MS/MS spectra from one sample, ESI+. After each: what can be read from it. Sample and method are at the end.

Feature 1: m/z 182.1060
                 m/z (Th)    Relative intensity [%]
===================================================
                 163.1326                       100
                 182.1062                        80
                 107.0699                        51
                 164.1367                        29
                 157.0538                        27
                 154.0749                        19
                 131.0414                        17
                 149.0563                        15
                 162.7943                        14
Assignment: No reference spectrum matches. Formula: undetermined. Neutral losses: C2H4 to 154.0749. It comes off at 2.8 min.

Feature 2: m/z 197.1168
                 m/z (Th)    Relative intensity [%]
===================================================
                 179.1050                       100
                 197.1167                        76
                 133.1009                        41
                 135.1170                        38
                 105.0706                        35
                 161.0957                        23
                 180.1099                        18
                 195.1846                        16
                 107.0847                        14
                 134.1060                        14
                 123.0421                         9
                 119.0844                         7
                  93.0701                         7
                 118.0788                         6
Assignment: Ion formula C11H17O3+; adduct and structure open. This scan alone may not settle the call. Estimated probability 0.98. It comes off at 2.8 min.
Peak formulas, by exact mass: 93.0701 C7H9+ loss of C4H8O3 | 105.0706 C8H9+ loss of C3H8O3 | 107.0847 C8H11+ loss of C3H6O3 | 119.0844 C9H11+ loss of C2H6O3 | 133.1009 C10H13+ loss of CH2O2 + H2O | 135.1170 C10H15+ loss of CH2O3 | 161.0957 C11H13O+ loss of 2 H2O | 197.1167 C11H17O3+ (precursor)

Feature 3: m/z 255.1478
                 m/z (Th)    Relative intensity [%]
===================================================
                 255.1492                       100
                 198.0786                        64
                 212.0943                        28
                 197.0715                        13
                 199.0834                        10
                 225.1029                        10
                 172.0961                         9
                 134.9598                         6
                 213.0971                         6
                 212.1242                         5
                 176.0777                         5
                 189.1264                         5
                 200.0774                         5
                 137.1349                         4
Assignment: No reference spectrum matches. Formula candidates: C16H19N2O+ (49% of fragment height). If right, neutral C16H18N2O, [M+H]+. Assuming C16H19N2O+: main product ions: 225.1029 C14H13N2O+, 197.0715 C12H9N2O+, 189.1264 C13H17O+. It comes off at 2.9 min.

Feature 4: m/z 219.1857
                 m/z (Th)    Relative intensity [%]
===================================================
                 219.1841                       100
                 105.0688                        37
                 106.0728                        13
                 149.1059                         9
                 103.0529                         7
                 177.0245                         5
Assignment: Tentative composition C14H23N2+. The call may need more than this one scan. Estimated probability 0.78. It comes off at 2.9 min.
Peak formulas, by exact mass: 105.0688 C8H9+ loss of C6H14N2 | 219.1841 C14H23N2+ (precursor)

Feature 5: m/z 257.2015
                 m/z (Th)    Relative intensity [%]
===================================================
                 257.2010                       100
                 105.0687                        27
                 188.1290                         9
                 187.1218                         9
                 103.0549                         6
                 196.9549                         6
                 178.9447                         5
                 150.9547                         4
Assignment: Ion formula C17H25N2+; adduct and structure open. This ion alone may not settle the call. It comes off at 3.0 min.

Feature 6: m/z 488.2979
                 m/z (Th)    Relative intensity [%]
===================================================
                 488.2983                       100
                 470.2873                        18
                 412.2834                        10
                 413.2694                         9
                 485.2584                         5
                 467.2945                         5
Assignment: Ion C26H43NNaO6+, likely [M+Na]+ of C26H43NO6; structure open. Class: Steroids and steroid derivatives. Estimated probability 0.87. It comes off at 3.0 min.
Peak formulas, by exact mass: 413.2694 C26H37O4+ loss of H6NNaO2 | 470.2873 C26H41NNaO5+ loss of H2O | 488.2983 C26H43NNaO6+ (precursor)
Candidates for C26H43NO6 [M+Na]+, with the chance of each: CC(CCC(=O)NCC(=O)O)C1CCC2C3CC(O)C4CC(O)CCC4(C)C3CC(O)C12C 0.17 | glycohyocholic acid, CC(CCC(=O)NCC(=O)O)C1CCC2C3C(O)C(O)C4CC(O)CCC4(C)C3CCC12C 0.07 | CC(CCC(=O)NCC(=O)O)C1CCC2C3(O)CCC4CC(O)CCC4(C)C3CC(O)C12C 0.06 | CC(CCC(=O)NCC(=O)O)C1CCC2C3CC(O)C4(O)CC(O)CCC4(C)C3CCC12C 0.03 | something else 0.67

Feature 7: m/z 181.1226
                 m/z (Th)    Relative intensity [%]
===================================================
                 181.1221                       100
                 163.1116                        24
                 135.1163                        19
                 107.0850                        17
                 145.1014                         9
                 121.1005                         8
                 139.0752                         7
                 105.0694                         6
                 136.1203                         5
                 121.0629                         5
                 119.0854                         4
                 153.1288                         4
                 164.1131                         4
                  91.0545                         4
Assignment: Likely Dihydroactinidiolide, CC1(C)CCCC2(C)OC(=O)C=C12 (C11H16O2, [M+H]+). Estimated probability 0.74. It comes off at 3.2 min.
Peak formulas, by exact mass: 91.0545 C7H7+ loss of C4H10O2 | 105.0694 C8H9+ loss of C3H8O2 | 107.0850 C8H11+ loss of C3H6O2 | 119.0854 C9H11+ loss of C2H6O2 | 121.1005 C9H13+ loss of C2H4O2 | 135.1163 C10H15+ loss of CH2O2 | 139.0752 C8H11O2+ loss of C3H6 | 145.1014 C11H13+ loss of 2 H2O | 163.1116 C11H15O+ loss of H2O | 181.1221 C11H17O2+ (precursor)
Candidates for C11H16O2 [M+H]+, with the chance of each: Dihydroactinidiolide, CC1(C)CCCC2(C)OC(=O)C=C12 0.74 | 3,6,6-trimethyl-4,5,7,7a-tetrahydro-1-benzofuran-2-one, CC1=C2CCC(C)(C)CC2OC1=O 0.06 | 3,4-dimethyl-1-oxaspiro[4.5]dec-3-en-2-one, CC1=C(C)C2(CCCCC2)OC1=O 0.05 | something else 0.15

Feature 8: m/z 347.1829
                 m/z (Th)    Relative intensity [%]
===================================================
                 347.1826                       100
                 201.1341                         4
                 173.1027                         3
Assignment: Tentative composition C18H28NaO5+. This ion alone may not settle the call. It comes off at 3.4 min.

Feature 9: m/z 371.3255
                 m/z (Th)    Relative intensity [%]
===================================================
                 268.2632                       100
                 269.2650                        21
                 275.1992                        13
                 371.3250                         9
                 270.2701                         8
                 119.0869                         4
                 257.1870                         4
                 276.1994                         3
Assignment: Tentative composition C21H43N2O3+. Estimated probability 0.77. It comes off at 3.8 min.
Peak formulas, by exact mass: 268.2632 C17H34NO+ loss of C4H9NO2 | 371.3250 C21H43N2O3+ (precursor)

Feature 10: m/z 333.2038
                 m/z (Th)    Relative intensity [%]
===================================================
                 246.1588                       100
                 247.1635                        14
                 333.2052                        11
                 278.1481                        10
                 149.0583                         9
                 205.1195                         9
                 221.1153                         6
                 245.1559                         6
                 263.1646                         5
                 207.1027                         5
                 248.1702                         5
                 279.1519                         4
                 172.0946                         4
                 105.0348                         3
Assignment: Tentative composition C18H30NaO4+. This scan alone may not settle the call. Estimated probability 0.82. It comes off at 4.9 min.
Peak formulas, by exact mass: 205.1195 C11H18NaO2+ loss of C7H12O2 | 207.1027 C12H15O3+ loss of C6H15NaO | 221.1153 C11H18NaO3+ loss of C7H12O | 263.1646 C16H23O3+ loss of C2H7NaO | 333.2052 C18H30NaO4+ (precursor)

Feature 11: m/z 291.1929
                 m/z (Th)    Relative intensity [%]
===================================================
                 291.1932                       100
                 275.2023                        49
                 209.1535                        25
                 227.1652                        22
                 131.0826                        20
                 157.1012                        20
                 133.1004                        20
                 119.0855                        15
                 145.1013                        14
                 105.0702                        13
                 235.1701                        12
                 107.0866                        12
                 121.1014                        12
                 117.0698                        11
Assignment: Tentative composition C16H28NaO3+. Estimated probability 0.66. It comes off at 4.9 min.
Peak formulas, by exact mass: 105.0702 C8H9+ loss of C8H19NaO3 | 117.0698 C9H9+ loss of C7H19NaO3 | 119.0855 C9H11+ loss of C7H17NaO3 | 121.1014 C9H13+ loss of C7H15NaO3 | 133.1004 C10H13+ loss of C6H15NaO3 | 145.1013 C11H13+ loss of C5H15NaO3 | 157.1012 C12H13+ loss of C4H15NaO3 | 209.1535 C13H21O2+ loss of C3H7NaO | 227.1652 C13H23O3+ loss of C3H5Na | 235.1701 C15H23O2+ loss of CH5NaO | 291.1932 C16H28NaO3+ (precursor)

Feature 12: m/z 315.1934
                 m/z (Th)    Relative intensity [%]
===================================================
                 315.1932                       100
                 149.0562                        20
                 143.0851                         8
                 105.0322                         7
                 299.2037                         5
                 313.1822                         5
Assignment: Tentative composition C18H28NaO3+. Estimated probability 0.61. It comes off at 5.0 min.
Peak formulas, by exact mass: 143.0851 C11H11+ loss of C7H17NaO3 | 149.0562 C7H10NaO2+ loss of C11H18O | 315.1932 C18H28NaO3+ (precursor)

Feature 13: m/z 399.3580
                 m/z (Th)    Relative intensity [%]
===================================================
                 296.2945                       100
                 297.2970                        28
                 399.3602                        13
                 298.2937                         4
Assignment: [M+H]+ of C23H46N2O3; probably pendecamaine, CCCCCCCCCCCCCCCC(=O)NCCC[N+](C)(C)CC(=O)[O-] or a near isomer. Class: Carboxylic acids and derivatives. Estimated probability 0.80. It comes off at 5.0 min.
Peak formulas, by exact mass: 296.2945 C19H38NO+ loss of C4H9NO2 | 399.3602 C23H47N2O3+ (precursor)
Candidates for C23H46N2O3 [M+H]+, with the chance of each: pendecamaine, CCCCCCCCCCCCCCCC(=O)NCCC[N+](C)(C)CC(=O)[O-] 0.80 | something else 0.20

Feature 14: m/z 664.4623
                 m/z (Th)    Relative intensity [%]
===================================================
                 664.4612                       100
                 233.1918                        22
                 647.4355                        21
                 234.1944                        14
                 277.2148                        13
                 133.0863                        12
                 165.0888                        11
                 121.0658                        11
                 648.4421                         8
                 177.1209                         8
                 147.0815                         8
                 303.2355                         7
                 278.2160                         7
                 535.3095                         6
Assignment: Ion formula C34H66NO11+; adduct and structure open. It comes off at 5.4 min.

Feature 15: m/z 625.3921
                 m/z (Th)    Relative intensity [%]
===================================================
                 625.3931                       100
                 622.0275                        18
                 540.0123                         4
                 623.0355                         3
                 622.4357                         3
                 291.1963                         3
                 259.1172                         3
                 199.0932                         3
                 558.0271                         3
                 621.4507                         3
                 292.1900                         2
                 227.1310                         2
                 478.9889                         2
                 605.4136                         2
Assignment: Tentative composition C34H57O10+. The call may need more than this one scan. It comes off at 5.4 min.

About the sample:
Species: Cyanobacteria
Instrument: maXis
Dataset: Cyanobacteria Plate 32 33 34
Keywords: cyanobacterial extracts
